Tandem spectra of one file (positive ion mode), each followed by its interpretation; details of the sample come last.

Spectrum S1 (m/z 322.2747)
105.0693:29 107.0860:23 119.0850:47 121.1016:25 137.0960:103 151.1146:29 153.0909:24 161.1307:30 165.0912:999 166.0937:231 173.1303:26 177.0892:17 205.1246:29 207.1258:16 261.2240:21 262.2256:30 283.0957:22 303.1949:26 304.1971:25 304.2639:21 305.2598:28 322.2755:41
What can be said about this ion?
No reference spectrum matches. Candidate ion formulas, none certain: C20H36NO2+ (score 0.93, explains 51%). The first would be C20H35NO2 as [M+H]+. Assuming C20H36NO2+: peaks explained: 165.0912 C10H13O2+, 137.0960 C9H13O+, 119.0850 C9H11+. Eluted at 345 s.

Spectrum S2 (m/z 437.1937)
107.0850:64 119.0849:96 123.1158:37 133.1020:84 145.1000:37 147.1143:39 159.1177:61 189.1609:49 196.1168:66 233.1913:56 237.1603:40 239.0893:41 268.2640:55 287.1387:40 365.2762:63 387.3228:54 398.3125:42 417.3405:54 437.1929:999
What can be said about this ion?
Ion formula probably C24H30NaO6+. Estimated probability 0.65. Eluted at 347 s.
Peak assignments: m/z 107.0850 C8H11+; m/z 119.0849 C9H11+; m/z 123.1158 C9H15+; m/z 133.1020 C10H13+; m/z 145.1000 C11H13+; m/z 159.1177 C12H15+; m/z 233.1913 C16H25O+; m/z 287.1387 C19H20NaO+; m/z 437.1929 C24H30NaO6+ precursor

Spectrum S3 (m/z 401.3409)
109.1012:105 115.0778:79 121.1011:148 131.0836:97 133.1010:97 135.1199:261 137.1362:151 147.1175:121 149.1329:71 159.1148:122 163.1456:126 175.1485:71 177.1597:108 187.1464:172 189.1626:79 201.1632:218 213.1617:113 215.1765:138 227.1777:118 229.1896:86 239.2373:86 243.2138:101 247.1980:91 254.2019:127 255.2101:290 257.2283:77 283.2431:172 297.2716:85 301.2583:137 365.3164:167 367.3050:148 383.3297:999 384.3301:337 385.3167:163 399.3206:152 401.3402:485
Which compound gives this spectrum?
The ion is C27H45O2+. Eluted at 349 s.

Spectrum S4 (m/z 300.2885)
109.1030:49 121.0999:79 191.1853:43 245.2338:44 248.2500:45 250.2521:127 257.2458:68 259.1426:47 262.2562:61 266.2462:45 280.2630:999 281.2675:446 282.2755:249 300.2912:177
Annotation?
Likely formula C18H37NO2 ([M+H]+, ion C18H38NO2+). Eluted at 349 s.

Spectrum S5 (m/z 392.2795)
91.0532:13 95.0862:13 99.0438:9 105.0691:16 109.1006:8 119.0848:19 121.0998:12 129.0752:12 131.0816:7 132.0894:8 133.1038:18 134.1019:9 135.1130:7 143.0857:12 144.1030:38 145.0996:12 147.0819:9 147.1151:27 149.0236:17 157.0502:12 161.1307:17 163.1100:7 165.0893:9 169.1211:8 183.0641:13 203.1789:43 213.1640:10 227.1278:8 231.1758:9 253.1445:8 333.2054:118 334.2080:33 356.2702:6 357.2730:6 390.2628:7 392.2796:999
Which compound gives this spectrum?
Ion formula probably C23H38NO4+. Estimated probability 0.87. Eluted at 351 s.
Peak assignments: m/z 91.0532 C7H7+; m/z 95.0862 C7H11+; m/z 99.0438 C5H7O2+; m/z 105.0691 C8H9+; m/z 109.1006 C8H13+; m/z 119.0848 C9H11+; m/z 121.0998 C9H13+; m/z 143.0857 C11H11+; m/z 149.0236 C8H5O3+; m/z 157.0502 C7H9O4+; m/z 169.1211 C10H17O2+; m/z 183.0641 C9H11O4+; m/z 203.1789 C15H23+; m/z 213.1640 C16H21+; m/z 227.1278 C12H19O4+; m/z 231.1758 C16H23O+; m/z 253.1445 C14H21O4+; m/z 333.2054 C20H29O4+; m/z 392.2796 C23H38NO4+ precursor

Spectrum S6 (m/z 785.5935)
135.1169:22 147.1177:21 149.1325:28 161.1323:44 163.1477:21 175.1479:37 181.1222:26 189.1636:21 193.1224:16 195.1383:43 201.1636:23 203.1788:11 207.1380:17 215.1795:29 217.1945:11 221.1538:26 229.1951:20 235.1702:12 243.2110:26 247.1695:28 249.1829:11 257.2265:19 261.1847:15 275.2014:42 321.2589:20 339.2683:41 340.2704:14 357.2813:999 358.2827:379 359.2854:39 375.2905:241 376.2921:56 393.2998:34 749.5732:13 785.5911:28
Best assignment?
The ion is C48H81O8+. Eluted at 353 s.

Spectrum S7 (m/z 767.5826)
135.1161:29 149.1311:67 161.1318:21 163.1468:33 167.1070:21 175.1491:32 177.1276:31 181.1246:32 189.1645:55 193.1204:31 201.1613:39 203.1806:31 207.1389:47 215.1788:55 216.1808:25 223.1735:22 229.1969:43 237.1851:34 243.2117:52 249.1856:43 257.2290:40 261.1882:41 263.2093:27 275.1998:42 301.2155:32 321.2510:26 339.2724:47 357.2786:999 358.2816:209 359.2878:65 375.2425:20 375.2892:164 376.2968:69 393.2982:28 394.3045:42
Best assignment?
[M+H]+ of C48H78O7; a weak lead is CC(CCC(=O)OC1CCC2(C)C(CCC3C2CC(O)C2(C)C(C(C)CCC(=O)O)CCC32)C1)C1CCC2C3CCC4CC(O)CCC4(C)C3CC(O)C12C or something close to it. Estimated probability 0.52. Eluted at 355 s.
Possible structures for C48H78O7 [M+H]+ (probability): CC(CCC(=O)OC1CCC2(C)C(C1)CC(O)C1C2CCC2(C)C(C(C)CCC(=O)O)CCC12)C1CCC2C3C(O)CC4CC(O)CCC4(C)C3CCC12C, p=0.12; CC(CCC(=O)OC1CCC2(C)C(CCC3C2CC(O)C2(C)C(C(C)CCC(=O)O)CCC32)C1)C1CCC2C3CCC4CC(O)CCC4(C)C3CC(O)C12C, p=0.08; CC(CCC(=O)O)C1CCC2C3C(O)CC4CC(OC(=O)CCC(C)C5CCC6C7CCC8CC(O)CCC8(C)C7CC(O)C56C)CCC4(C)C3CCC12C, p=0.03; CC(CCC(=O)OC1CCC2(C)C(C1)CC(O)C1C2CCC2(C)C(C(C)CCC(=O)O)CCC12)C1CCC2C3CC(O)C4CC(O)CCC4(C)C3CCC12C, p=0.03; CC(CCC(=O)OC1CC2CC(O)CCC2(C)C2CCC3(C)C(C(C)CCC(=O)O)CCC3C12)C1CCC2C3C(O)CC4CC(O)CCC4(C)C3CCC12C, p=0.03; something else, p=0.71
Peak assignments: m/z 149.1311 C11H17+; m/z 189.1645 C14H21+; m/z 207.1389 C13H19O2+; m/z 215.1788 C16H23+; m/z 243.2117 C18H27+; m/z 249.1856 C16H25O2+; m/z 275.1998 C18H27O2+; m/z 357.2786 C24H37O2+; m/z 375.2892 C24H39O3+

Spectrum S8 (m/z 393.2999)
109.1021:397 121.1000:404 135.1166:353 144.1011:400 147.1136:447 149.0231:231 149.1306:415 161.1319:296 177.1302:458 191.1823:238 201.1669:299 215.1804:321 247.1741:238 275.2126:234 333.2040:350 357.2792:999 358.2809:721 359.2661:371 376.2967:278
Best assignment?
The ion is C24H41O4+. Eluted at 356 s.

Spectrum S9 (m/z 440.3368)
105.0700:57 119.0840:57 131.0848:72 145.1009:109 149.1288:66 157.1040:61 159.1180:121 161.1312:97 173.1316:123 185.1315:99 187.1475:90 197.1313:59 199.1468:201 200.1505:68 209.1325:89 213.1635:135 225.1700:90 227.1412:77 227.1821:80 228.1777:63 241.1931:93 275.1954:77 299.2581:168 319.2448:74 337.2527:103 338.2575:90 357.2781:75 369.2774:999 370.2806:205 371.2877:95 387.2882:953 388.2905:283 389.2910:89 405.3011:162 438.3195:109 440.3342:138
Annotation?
Likely Cholic Acid, Methyl Ester, COC(=O)CCC(C)C1CCC2C3C(O)CC4CC(O)CCC4(C)C3CC(O)C12C or a close isomer (C25H42O5, [M+NH4]+). Class: Steroids and steroid derivatives. Estimated probability 0.77. Eluted at 356 s.
Possible structures for C25H42O5 [M+NH4]+ (probability): Cholic Acid, Methyl Ester, COC(=O)CCC(C)C1CCC2C3C(O)CC4CC(O)CCC4(C)C3CC(O)C12C, p=0.06; COC(=O)CCC(C)C1CC(O)C2C3C(O)CC4CC(O)CCC4(C)C3CCC12C, p=0.04; something else, p=0.90
Peak assignments: m/z 105.0700 C8H9+; m/z 131.0848 C10H11+; m/z 145.1009 C11H13+; m/z 161.1312 C12H17+; m/z 173.1316 C13H17+; m/z 185.1315 C14H17+; m/z 187.1475 C14H19+; m/z 197.1313 C15H17+; m/z 199.1468 C15H19+; m/z 209.1325 C16H17+; m/z 213.1635 C16H21+; m/z 227.1412 C16H19O+; m/z 241.1931 C18H25+; m/z 299.2581 C18H35O3+; m/z 337.2527 C24H33O+; m/z 357.2781 C24H37O2+; m/z 369.2774 C25H37O2+; m/z 387.2882 C25H39O3+; m/z 405.3011 C25H41O4+; m/z 440.3342 C25H46NO5+ precursor

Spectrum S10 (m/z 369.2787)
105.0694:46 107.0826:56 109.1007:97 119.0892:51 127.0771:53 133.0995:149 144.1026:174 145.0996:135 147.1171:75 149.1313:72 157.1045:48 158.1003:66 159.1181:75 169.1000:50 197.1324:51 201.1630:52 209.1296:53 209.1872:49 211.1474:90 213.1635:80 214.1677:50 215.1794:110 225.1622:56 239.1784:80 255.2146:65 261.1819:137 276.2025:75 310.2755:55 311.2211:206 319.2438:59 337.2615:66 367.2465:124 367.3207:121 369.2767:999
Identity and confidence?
Ion formula probably C25H37O2+. Eluted at 356 s.

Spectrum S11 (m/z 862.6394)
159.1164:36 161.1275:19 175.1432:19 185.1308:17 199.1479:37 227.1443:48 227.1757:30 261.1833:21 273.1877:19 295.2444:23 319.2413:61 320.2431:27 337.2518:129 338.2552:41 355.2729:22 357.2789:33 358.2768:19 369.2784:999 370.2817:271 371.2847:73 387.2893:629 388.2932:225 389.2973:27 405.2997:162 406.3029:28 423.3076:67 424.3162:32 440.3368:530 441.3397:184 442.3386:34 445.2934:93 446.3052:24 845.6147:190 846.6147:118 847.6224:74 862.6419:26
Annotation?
Ion formula probably C50H88NO10+. Another ion of the same compound would help confirm this. Estimated probability 0.86. Eluted at 357 s.
Peak assignments: m/z 227.1443 C16H19O+; m/z 319.2413 C24H31+; m/z 337.2518 C24H33O+; m/z 369.2784 C25H37O2+; m/z 387.2893 C25H39O3+; m/z 405.2997 C25H41O4+; m/z 423.3076 C25H43O5+; m/z 440.3368 C25H46NO5+; m/z 445.2934 C27H41O5+; m/z 845.6147 C50H85O10+; m/z 846.6147 C50H86O10+•; m/z 862.6419 C50H88NO10+ precursor

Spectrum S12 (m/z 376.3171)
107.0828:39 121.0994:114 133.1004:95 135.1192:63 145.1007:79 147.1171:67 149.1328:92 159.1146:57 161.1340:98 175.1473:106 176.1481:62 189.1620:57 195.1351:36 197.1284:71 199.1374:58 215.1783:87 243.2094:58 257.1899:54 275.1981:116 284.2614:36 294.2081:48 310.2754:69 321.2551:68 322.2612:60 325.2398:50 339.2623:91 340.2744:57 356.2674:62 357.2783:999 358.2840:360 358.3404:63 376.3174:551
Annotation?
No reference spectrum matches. No formula scored well. By mass alone: 149.1328 C11H17+, 147.1171 C11H15+, 145.1007 C11H13+. Eluted at 360 s.

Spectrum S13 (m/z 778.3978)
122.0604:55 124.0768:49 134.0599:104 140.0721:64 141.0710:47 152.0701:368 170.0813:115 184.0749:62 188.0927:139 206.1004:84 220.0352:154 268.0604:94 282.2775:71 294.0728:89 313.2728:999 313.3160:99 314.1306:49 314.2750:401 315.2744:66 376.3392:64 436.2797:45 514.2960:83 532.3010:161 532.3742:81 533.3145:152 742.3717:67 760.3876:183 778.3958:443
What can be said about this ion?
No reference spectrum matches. No formula scored well. Precursor loses H2O to 760.3876. By mass alone: 122.0604 C7H8NO+. Eluted at 365 s.

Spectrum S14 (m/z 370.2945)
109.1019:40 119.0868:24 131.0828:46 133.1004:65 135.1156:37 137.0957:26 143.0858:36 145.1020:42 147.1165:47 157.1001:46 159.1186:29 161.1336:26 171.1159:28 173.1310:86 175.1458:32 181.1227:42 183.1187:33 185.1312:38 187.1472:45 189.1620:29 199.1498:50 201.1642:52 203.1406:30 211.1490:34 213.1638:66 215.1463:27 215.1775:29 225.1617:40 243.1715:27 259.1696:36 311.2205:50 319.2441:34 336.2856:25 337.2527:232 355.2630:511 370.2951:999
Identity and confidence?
Ion formula probably C21H40NO4+. This scan alone may not settle the call. Eluted at 367 s.

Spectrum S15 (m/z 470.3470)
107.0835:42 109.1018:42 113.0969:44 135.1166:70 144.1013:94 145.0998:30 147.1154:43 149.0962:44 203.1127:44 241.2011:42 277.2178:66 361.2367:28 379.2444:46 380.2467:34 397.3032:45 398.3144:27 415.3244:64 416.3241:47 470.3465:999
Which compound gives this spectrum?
Ion formula probably C26H48NO6+. Eluted at 367 s.

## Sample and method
Species: Homo sapiens
Mass spectrometer: maXis
Study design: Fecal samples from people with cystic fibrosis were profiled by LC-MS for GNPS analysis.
Material: feces
Clinical group: cystic fibrosis
Project: CF Fecal study
